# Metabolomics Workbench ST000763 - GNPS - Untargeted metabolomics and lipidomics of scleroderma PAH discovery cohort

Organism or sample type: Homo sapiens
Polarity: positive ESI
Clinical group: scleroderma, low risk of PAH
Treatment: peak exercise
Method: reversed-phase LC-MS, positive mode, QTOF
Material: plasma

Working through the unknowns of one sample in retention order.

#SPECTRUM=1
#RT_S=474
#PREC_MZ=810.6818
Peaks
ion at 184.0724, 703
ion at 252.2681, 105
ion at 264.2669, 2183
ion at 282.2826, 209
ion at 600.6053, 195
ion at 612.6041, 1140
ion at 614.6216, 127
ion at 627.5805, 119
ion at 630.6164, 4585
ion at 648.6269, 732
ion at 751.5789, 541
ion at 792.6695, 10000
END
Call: A weak lead: HexCer 42:2;O2, C48H91NO8, [M+H]+.
Fragment ions: 792.6695 = C48H90NO7+ loss of H2O; 648.6269 = C42H82NO3+ loss of C6H10O5; 630.6164 = C42H80NO2+ loss of C6H12O6

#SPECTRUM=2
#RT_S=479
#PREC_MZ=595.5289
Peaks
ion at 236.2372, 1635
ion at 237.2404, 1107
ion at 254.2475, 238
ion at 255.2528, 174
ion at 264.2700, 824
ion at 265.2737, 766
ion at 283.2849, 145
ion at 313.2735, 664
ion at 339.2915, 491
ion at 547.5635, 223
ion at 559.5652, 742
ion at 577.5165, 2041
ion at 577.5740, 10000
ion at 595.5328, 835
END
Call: Ion formula probably C37H71O5+. Some main peaks are unassigned, so the spectrum may be mixed.

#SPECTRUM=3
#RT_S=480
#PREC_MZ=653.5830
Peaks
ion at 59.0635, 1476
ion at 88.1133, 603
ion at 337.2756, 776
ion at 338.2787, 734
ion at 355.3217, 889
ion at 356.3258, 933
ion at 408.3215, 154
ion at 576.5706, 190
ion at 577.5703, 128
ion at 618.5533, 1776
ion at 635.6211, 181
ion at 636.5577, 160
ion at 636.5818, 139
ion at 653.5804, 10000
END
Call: Ion formula probably C39H77N2O5+. Another ion of the same compound would help confirm this.

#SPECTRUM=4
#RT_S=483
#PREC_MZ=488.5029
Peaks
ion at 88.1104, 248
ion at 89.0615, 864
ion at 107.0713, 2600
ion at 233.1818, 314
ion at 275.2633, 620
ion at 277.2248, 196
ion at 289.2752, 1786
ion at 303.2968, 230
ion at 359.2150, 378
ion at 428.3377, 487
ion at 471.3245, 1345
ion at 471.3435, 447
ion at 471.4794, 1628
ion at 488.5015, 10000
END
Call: Ion formula probably C30H66NO3+. A better scan would help confirm this.
Fragment ions: 488.5015 = C30H66NO3+ (precursor); 471.4794 = C30H63O3+ loss of NH3; 289.2752 = C17H37O3+ loss of C13H29N; 107.0713 = C4H11O3+
Possible structures for C30H62O3 [M+NH4]+ (probability): 1-[2-(2-tridecoxyethoxy)ethoxy]tridecane, CCCCCCCCCCCCCOCCOCCOCCCCCCCCCCCCC, p=0.15; CCCCCCCCCCCCCCCCCCCCCCCCCCOCCOCCO (in silico), p=0.07; none of these, p=0.78

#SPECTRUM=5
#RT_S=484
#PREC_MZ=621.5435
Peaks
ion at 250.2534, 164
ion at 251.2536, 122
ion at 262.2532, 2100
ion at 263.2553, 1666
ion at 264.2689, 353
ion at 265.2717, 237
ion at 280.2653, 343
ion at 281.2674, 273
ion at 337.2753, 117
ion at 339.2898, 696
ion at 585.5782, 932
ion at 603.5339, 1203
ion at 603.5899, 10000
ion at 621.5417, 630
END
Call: Ion formula probably C39H73O5+. Some main peaks are unassigned, so the spectrum may be mixed.

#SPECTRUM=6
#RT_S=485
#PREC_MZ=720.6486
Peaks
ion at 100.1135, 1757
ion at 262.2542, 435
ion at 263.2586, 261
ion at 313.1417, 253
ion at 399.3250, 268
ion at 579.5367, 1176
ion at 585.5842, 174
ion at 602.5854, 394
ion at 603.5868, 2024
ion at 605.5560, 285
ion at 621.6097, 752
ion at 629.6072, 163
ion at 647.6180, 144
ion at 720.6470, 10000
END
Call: Ion formula probably C45H86NO5+. A better scan would help confirm this.
Fragment ions: 720.6470 = C45H86NO5+ (precursor); 629.6072 = C39H81O5+ loss of C6H5N; 605.5560 = C42H71NO+•; 603.5868 = C44H75+ loss of CH11NO5; 602.5854 = C40H76NO2+ loss of C5H10O3; 585.5842 = C37H77O4+ loss of C8H9NO; 579.5367 = C37H71O4+ loss of C8H15NO; 262.2542 = C18H32N+

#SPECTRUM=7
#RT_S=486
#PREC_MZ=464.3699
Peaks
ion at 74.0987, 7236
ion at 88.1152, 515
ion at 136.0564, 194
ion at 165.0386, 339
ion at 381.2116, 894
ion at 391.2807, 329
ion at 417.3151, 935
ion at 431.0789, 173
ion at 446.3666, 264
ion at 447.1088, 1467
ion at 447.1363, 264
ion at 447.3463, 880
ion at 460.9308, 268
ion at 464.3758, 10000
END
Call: Ion formula probably C28H50NO4+. A better scan would help confirm this.

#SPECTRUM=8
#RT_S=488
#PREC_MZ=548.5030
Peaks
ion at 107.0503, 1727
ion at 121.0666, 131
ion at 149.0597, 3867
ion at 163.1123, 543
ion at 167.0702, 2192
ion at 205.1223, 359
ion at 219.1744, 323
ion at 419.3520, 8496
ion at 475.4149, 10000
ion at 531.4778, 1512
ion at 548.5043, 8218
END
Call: Likely Irganox 1076, CCCCCCCCCCCCCCCCCCOC(=O)CCc1cc(C(C)(C)C)c(O)c(C(C)(C)C)c1 or a close isomer (C35H62O3, [M+NH4]+). Likely class: Fatty Acyls.
Fragment ions: 548.5043 = C35H66NO3+ (precursor); 531.4778 = C35H63O3+ loss of NH3; 475.4149 = C31H55O3+ loss of C4H11N; 419.3520 = C27H47O3+ loss of C8H19N; 167.0702 = C9H11O3+; 163.1123 = C11H15O+; 149.0597 = C9H9O2+; 107.0503 = C7H7O+
Possible structures for C35H62O3 [M+NH4]+ (probability): Irganox 1076, CCCCCCCCCCCCCCCCCCOC(=O)CCc1cc(C(C)(C)C)c(O)c(C(C)(C)C)c1, p=0.39; octadecyl 3-(2,3-ditert-butyl-4-hydroxyphenyl)propanoate, CCCCCCCCCCCCCCCCCCOC(=O)CCc1ccc(O)c(C(C)(C)C)c1C(C)(C)C, p=0.03; none of these, p=0.58
